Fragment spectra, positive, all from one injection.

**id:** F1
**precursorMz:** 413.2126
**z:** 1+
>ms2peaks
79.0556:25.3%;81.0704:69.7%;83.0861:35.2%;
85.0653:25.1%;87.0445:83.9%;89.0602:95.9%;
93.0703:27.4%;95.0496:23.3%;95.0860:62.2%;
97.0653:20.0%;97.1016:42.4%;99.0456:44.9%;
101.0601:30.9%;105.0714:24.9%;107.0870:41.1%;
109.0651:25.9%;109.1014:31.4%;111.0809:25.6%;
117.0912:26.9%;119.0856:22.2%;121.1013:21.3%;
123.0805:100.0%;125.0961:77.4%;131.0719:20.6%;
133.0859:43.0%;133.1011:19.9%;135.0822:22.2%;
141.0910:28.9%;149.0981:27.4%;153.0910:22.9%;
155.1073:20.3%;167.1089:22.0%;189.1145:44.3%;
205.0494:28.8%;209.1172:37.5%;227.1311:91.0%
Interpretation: Small ions: 155.1073 C9H15O2+, 121.1013 C9H13+, 119.0856 C9H11+, 117.0912 C6H13O2+, 111.0809 C7H11O+, 109.1014 C8H13+, 109.0651 C7H9O+, 101.0601 C5H9O2+, 97.1016 C7H13+, 97.0653 C6H9O+, 95.0860 C7H11+, 95.0496 C6H7O+, 93.0703 C7H9+, 89.0602 C4H9O2+, 87.0445 C4H7O2+, 85.0653 C5H9O+, 83.0861 C6H11+, 81.0704 C6H9+. Possible markers: 89.0602 (polyethylene glycol unit). Elutes at 3.9 min.

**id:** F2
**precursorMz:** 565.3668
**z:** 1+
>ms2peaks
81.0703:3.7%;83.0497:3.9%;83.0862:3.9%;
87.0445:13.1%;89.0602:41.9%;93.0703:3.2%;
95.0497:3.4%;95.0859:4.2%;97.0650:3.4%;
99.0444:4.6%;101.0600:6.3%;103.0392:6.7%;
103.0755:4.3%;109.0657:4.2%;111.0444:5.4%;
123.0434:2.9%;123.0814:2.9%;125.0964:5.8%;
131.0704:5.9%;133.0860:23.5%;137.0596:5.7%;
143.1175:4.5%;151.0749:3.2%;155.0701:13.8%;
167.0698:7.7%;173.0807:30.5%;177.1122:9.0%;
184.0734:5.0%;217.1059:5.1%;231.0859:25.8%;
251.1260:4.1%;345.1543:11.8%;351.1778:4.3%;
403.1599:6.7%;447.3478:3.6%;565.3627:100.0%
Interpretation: Small ions: 111.0444 C6H7O2+, 109.0657 C7H9O+, 103.0755 C5H11O2+, 103.0392 C4H7O3+, 101.0600 C5H9O2+, 99.0444 C5H7O2+, 97.0650 C6H9O+, 95.0859 C7H11+, 95.0497 C6H7O+, 93.0703 C7H9+, 89.0602 C4H9O2+, 87.0445 C4H7O2+, 83.0862 C6H11+, 83.0497 C5H7O+, 81.0703 C6H9+. Possible markers: 89.0602 (polyethylene glycol unit). Elutes at 3.9 min.

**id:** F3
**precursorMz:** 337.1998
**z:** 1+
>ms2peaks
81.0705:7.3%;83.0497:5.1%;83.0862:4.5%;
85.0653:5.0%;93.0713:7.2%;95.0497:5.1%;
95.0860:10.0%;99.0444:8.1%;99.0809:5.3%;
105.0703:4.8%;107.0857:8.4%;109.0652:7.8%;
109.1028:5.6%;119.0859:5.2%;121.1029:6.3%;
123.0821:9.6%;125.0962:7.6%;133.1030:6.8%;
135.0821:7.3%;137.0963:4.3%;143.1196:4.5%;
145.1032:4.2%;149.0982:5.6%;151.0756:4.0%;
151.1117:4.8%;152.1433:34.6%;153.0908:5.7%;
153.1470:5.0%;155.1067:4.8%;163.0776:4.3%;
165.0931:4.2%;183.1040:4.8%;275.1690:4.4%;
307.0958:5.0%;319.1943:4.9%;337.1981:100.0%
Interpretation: Small ions: 152.1433 C10H18N+, 137.0963 C9H13O+, 119.0859 C9H11+, 109.0652 C7H9O+, 107.0857 C8H11+, 105.0703 C8H9+, 99.0809 C6H11O+, 99.0444 C5H7O2+, 95.0860 C7H11+, 95.0497 C6H7O+, 85.0653 C5H9O+, 83.0862 C6H11+, 83.0497 C5H7O+, 81.0705 C6H9+. Elutes at 3.9 min.

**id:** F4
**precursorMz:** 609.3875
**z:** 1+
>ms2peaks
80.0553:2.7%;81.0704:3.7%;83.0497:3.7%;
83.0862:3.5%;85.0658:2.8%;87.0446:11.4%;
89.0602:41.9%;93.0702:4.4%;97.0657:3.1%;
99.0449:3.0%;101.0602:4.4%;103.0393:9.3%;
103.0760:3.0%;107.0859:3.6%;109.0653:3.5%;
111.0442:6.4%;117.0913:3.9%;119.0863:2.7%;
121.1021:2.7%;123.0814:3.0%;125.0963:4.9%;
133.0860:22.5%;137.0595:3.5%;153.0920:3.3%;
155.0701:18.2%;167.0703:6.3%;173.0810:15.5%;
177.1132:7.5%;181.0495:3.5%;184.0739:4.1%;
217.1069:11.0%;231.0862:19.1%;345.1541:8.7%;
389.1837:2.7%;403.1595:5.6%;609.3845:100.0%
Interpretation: Small ions: 153.0920 C9H13O2+, 121.1021 C9H13+, 119.0863 C9H11+, 117.0913 C6H13O2+, 111.0442 C6H7O2+, 109.0653 C7H9O+, 107.0859 C8H11+, 103.0760 C5H11O2+, 103.0393 C4H7O3+, 101.0602 C5H9O2+, 99.0449 C5H7O2+, 97.0657 C6H9O+, 93.0702 C7H9+, 89.0602 C4H9O2+, 87.0446 C4H7O2+, 83.0862 C6H11+, 83.0497 C5H7O+, 81.0704 C6H9+. Possible markers: 89.0602 (polyethylene glycol unit). Elutes at 3.9 min.

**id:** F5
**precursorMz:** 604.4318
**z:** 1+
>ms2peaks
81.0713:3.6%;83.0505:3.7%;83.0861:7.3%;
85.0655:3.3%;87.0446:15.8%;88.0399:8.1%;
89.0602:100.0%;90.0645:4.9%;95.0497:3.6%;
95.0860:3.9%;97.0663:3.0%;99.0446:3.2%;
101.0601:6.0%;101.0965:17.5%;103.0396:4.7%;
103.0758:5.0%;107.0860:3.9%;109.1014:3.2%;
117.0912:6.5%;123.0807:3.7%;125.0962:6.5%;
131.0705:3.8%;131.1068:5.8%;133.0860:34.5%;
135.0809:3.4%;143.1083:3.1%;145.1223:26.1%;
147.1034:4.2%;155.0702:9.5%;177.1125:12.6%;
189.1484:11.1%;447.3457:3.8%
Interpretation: Small ions: 131.1068 C7H15O2+, 117.0912 C6H13O2+, 103.0758 C5H11O2+, 101.0965 C6H13O+, 101.0601 C5H9O2+, 89.0602 C4H9O2+, 88.0399 C3H6NO2+, 87.0446 C4H7O2+, 83.0861 C6H11+. Possible markers: 89.0602 (polyethylene glycol unit). Candidate ion formulas, none certain: C32H63NO7P+ (score 0.27, explains 94%). Elutes at 3.9 min.

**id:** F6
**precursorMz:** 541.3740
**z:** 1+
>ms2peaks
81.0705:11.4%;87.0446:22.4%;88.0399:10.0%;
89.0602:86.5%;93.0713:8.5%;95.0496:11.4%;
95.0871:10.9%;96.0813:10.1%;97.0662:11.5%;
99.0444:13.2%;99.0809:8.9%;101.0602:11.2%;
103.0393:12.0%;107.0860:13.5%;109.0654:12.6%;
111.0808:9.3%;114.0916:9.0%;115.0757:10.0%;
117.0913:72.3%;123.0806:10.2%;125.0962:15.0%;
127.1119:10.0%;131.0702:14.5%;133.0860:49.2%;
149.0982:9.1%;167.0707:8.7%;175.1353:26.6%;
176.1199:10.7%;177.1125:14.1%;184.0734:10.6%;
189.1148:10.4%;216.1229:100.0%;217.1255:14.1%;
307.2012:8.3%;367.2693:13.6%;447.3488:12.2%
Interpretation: Ion formula probably C30H53O8+. Another ion of the same compound would help confirm this. Elutes at 3.9 min.
Peak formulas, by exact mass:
- 81.0705 = C6H9+
- 87.0446 = C4H7O2+
- 95.0496 = C6H7O+
- 99.0444 = C5H7O2+
- 99.0809 = C6H11O+
- 101.0602 = C5H9O2+
- 103.0393 = C4H7O3+
- 107.0860 = C8H11+
- 109.0654 = C7H9O+
- 111.0808 = C7H11O+
- 115.0757 = C6H11O2+
- 117.0913 = C6H13O2+
- 127.1119 = C8H15O+
- 131.0702 = C6H11O3+
- 167.0707 = C9H11O3+
- 176.1199 = C12H16O+•
- 184.0734 = C9H12O4+•
- 367.2693 = C18H39O7+
- 447.3488 = C28H47O4+

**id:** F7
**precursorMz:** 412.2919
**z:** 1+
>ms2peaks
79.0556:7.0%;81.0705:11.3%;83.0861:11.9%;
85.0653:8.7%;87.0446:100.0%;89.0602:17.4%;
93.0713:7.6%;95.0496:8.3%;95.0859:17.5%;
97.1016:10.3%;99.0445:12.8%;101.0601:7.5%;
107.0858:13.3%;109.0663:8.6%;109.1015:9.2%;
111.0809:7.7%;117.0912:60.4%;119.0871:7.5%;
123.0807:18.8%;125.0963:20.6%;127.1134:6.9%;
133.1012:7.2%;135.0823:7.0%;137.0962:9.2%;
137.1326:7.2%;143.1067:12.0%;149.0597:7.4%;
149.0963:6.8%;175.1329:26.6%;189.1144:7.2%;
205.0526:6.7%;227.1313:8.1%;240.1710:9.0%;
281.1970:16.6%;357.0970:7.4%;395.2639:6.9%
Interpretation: Ion formula probably C19H42NO8+. A better scan would help confirm this. Elutes at 3.9 min.
Peak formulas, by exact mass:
- 81.0705 = C6H9+
- 83.0861 = C6H11+
- 85.0653 = C5H9O+
- 87.0446 = C4H7O2+
- 89.0602 = C4H9O2+
- 95.0496 = C6H7O+
- 95.0859 = C7H11+
- 97.1016 = C7H13+
- 99.0445 = C5H7O2+
- 101.0601 = C5H9O2+
- 107.0858 = C8H11+
- 109.1015 = C8H13+
- 111.0809 = C7H11O+
- 117.0912 = C6H13O2+
- 137.0962 = C9H13O+
- 137.1326 = C10H17+
- 143.1067 = C8H15O2+
- 149.0597 = C9H9O2+
- 149.0963 = C10H13O+
- 175.1329 = C9H19O3+
- 281.1970 = C13H29O6+
- 395.2639 = C19H39O8+

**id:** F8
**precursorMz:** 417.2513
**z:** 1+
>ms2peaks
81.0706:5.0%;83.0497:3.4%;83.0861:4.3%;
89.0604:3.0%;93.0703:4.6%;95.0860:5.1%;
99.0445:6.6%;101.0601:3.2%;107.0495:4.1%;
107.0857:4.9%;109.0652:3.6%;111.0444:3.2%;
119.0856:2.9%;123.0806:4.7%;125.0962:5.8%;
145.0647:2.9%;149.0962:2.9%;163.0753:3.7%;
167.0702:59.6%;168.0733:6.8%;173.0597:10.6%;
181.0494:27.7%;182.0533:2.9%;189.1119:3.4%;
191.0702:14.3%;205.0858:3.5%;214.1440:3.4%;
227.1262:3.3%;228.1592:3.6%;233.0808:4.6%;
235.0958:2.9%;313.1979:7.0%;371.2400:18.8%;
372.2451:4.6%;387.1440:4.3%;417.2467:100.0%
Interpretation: Small ions: 111.0444 C6H7O2+, 109.0652 C7H9O+, 107.0857 C8H11+, 107.0495 C7H7O+, 101.0601 C5H9O2+, 99.0445 C5H7O2+, 95.0860 C7H11+, 93.0703 C7H9+, 89.0604 C4H9O2+, 83.0861 C6H11+, 83.0497 C5H7O+, 81.0706 C6H9+. Elutes at 3.9 min.

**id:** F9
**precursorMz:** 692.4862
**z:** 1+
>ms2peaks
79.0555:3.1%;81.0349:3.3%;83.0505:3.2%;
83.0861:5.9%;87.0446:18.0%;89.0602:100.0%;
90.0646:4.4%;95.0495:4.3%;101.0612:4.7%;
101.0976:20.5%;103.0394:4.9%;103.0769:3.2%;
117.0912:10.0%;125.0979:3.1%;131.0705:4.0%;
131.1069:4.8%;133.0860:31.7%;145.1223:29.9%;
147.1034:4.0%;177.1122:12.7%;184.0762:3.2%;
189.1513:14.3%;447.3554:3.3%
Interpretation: Candidate ion formulas, none certain: C36H71NO9P+ (score 0.58, explains 75%). Top candidate: [M+H]+ of C36H70NO9P. If C36H71NO9P+: fragments: 145.1223 C8H17O2+, 131.1069 C7H15O2+, 131.0705 C6H11O3+, 117.0912 C6H13O2+, 103.0394 C4H7O3+, 95.0495 C6H7O+, 87.0446 C4H7O2+, 83.0861 C6H11+. Elutes at 3.9 min.

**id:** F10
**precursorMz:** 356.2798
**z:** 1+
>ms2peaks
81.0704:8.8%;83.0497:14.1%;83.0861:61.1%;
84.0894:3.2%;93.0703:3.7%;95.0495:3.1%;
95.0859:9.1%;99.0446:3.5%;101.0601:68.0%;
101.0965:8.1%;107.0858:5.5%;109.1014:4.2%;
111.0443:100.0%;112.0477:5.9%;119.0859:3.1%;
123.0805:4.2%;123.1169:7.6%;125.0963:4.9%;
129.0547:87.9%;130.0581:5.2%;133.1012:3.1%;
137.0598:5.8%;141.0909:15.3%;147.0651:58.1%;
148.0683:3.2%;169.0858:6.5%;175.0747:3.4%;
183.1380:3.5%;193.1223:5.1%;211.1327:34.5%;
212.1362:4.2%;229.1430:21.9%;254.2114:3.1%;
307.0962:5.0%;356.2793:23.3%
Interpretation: Ion formula probably C20H38NO4+. A better scan would help confirm this. Elutes at 3.9 min.
Peak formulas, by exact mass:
- 81.0704 = C6H9+
- 83.0497 = C5H7O+
- 83.0861 = C6H11+
- 95.0859 = C7H11+
- 101.0601 = C5H9O2+
- 101.0965 = C6H13O+
- 107.0858 = C8H11+
- 109.1014 = C8H13+
- 111.0443 = C6H7O2+
- 123.1169 = C9H15+
- 129.0547 = C6H9O3+
- 137.0598 = C8H9O2+
- 141.0909 = C8H13O2+
- 147.0651 = C6H11O4+
- 169.0858 = C9H13O3+
- 193.1223 = C12H17O2+
- 211.1327 = C12H19O3+
- 229.1430 = C12H21O4+
- 356.2793 = C20H38NO4+ (precursor)

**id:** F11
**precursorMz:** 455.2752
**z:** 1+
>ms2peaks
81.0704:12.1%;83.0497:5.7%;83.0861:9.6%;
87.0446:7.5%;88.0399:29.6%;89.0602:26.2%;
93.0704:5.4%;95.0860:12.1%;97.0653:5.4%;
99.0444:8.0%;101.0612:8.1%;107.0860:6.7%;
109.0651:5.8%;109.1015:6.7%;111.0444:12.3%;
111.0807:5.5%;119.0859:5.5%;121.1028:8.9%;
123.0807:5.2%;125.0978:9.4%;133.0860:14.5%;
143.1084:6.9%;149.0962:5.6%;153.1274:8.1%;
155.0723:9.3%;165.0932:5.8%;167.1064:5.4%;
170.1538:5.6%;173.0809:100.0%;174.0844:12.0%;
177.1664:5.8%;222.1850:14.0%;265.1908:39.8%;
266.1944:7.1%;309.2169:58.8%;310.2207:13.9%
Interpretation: Losses from the precursor: C6H10O4 to 309.2169. Small ions: 119.0859 C9H11+, 111.0807 C7H11O+, 111.0444 C6H7O2+, 109.1015 C8H13+, 109.0651 C7H9O+, 107.0860 C8H11+, 99.0444 C5H7O2+, 97.0653 C6H9O+, 95.0860 C7H11+, 93.0704 C7H9+, 89.0602 C4H9O2+, 88.0399 C3H6NO2+, 87.0446 C4H7O2+, 83.0861 C6H11+, 83.0497 C5H7O+, 81.0704 C6H9+. Possible markers: 89.0602 (polyethylene glycol unit). Candidate ion formulas, none certain: C23H39N2O7+ (score 0.32, explains 77%). Elutes at 3.9 min.

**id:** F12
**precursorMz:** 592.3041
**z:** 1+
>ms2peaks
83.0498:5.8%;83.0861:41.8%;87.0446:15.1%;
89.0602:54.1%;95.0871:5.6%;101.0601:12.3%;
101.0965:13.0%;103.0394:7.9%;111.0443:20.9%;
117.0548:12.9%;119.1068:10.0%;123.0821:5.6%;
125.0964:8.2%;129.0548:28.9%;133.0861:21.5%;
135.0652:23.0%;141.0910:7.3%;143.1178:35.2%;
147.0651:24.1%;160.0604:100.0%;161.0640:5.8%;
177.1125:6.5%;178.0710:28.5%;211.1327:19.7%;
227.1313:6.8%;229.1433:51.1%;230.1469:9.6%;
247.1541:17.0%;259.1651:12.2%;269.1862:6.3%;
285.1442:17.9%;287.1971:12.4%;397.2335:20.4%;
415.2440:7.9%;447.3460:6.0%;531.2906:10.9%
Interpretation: Small ions: 129.0548 C6H9O3+, 119.1068 C6H15O2+, 117.0548 C5H9O3+, 111.0443 C6H7O2+, 103.0394 C4H7O3+, 101.0965 C6H13O+, 101.0601 C5H9O2+, 89.0602 C4H9O2+, 87.0446 C4H7O2+, 83.0861 C6H11+, 83.0498 C5H7O+. Possible markers: 89.0602 (polyethylene glycol unit). Elutes at 4.0 min.

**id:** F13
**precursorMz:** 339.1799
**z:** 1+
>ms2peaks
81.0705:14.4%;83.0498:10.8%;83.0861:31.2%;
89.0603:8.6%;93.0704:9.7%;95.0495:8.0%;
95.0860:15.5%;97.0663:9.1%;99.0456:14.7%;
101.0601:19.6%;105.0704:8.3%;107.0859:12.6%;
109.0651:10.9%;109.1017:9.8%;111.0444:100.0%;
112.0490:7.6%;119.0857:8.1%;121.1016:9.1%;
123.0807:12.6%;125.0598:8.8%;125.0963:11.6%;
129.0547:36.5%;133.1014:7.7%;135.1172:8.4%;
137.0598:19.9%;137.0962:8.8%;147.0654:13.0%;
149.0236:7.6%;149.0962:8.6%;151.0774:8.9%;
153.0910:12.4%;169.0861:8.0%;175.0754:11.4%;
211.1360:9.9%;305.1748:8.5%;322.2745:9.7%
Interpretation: Ion formula probably C18H27O6+. Elutes at 4.0 min.
Peak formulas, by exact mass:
- 81.0705 = C6H9+
- 83.0498 = C5H7O+
- 83.0861 = C6H11+
- 89.0603 = C4H9O2+
- 93.0704 = C7H9+
- 95.0495 = C6H7O+
- 95.0860 = C7H11+
- 101.0601 = C5H9O2+
- 105.0704 = C8H9+
- 107.0859 = C8H11+
- 109.0651 = C7H9O+
- 109.1017 = C8H13+
- 111.0444 = C6H7O2+
- 119.0857 = C9H11+
- 121.1016 = C9H13+
- 125.0598 = C7H9O2+
- 129.0547 = C6H9O3+
- 135.1172 = C10H15+
- 137.0598 = C8H9O2+
- 137.0962 = C9H13O+
- 147.0654 = C6H11O4+
- 149.0236 = C8H5O3+
- 149.0962 = C10H13O+
- 153.0910 = C9H13O2+
- 169.0861 = C9H13O3+
- 175.0754 = C11H11O2+

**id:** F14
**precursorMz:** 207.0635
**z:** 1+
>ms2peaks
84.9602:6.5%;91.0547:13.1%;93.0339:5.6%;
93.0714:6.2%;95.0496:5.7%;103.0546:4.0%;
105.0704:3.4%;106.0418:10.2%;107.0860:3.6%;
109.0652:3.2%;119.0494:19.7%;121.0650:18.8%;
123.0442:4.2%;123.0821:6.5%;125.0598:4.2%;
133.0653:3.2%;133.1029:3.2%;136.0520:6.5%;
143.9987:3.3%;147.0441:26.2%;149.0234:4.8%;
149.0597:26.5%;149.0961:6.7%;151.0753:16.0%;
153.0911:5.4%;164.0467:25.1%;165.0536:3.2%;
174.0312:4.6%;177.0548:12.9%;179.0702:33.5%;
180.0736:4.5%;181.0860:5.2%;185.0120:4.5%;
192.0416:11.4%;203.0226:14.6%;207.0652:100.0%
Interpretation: Small ions: 123.0442 C7H7O2+, 121.0650 C8H9O+, 109.0652 C7H9O+, 107.0860 C8H11+, 105.0704 C8H9+, 103.0546 C8H7+, 95.0496 C6H7O+, 93.0339 C6H5O+, 91.0547 C7H7+. Possible markers: 91.0547 (benzyl or tropylium). Elutes at 4.0 min.

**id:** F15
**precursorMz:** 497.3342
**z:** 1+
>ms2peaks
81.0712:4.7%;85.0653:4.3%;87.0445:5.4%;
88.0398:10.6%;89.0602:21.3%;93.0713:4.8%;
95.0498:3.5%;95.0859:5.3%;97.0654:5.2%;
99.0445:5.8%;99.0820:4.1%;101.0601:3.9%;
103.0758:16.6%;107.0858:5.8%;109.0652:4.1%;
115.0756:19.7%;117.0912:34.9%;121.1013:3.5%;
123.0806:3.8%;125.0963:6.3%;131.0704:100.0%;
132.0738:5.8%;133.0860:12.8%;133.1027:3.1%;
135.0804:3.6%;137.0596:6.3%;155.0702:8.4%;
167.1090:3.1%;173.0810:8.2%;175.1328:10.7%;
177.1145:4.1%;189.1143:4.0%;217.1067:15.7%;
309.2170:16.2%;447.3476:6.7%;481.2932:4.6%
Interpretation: Ion formula probably C24H49O10+. A better scan would help confirm this. Elutes at 4.0 min.
Peak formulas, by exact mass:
- 85.0653 = C5H9O+
- 87.0445 = C4H7O2+
- 89.0602 = C4H9O2+
- 95.0859 = C7H11+
- 97.0654 = C6H9O+
- 99.0445 = C5H7O2+
- 103.0758 = C5H11O2+
- 107.0858 = C8H11+
- 109.0652 = C7H9O+
- 115.0756 = C6H11O2+
- 117.0912 = C6H13O2+
- 131.0704 = C6H11O3+
- 137.0596 = C8H9O2+
- 155.0702 = C8H11O3+
- 173.0810 = C8H13O4+
- 175.1328 = C9H19O3+
- 217.1067 = C10H17O5+
Chance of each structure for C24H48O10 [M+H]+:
- 0.06 CC(O)COC(C)COC(C)COC(C)COC(C)COC(C)COC(C)COC(C)C(=O)O (in silico)
- 0.04 CC(O)COC(C)COC(C)COC(C)C(=O)OC(C)COC(C)COC(C)COC(C)CO
- 0.90 other

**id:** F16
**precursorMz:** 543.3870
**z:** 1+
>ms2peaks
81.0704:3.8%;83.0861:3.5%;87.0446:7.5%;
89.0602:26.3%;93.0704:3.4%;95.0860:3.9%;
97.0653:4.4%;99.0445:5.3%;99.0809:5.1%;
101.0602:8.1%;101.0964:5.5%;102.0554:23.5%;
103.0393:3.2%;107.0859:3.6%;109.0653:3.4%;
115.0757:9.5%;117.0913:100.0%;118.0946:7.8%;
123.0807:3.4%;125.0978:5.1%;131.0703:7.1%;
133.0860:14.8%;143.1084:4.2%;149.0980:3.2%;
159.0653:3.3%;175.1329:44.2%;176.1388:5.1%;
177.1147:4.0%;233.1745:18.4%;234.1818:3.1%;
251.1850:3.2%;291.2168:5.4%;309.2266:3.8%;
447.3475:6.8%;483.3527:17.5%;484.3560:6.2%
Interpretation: Small ions: 117.0913 C6H13O2+, 115.0757 C6H11O2+, 102.0554 C4H8NO2+, 101.0964 C6H13O+, 101.0602 C5H9O2+, 99.0809 C6H11O+, 99.0445 C5H7O2+, 89.0602 C4H9O2+, 87.0446 C4H7O2+. Possible markers: 89.0602 (polyethylene glycol unit). Elutes at 4.0 min.

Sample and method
Listed for the study as a whole: Homo sapiens, environmental samples
Mass spectrometer: Orbitrap (Q-Exactive)
Preparation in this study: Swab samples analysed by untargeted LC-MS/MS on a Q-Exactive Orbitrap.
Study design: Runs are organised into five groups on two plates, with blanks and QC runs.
Material: swab
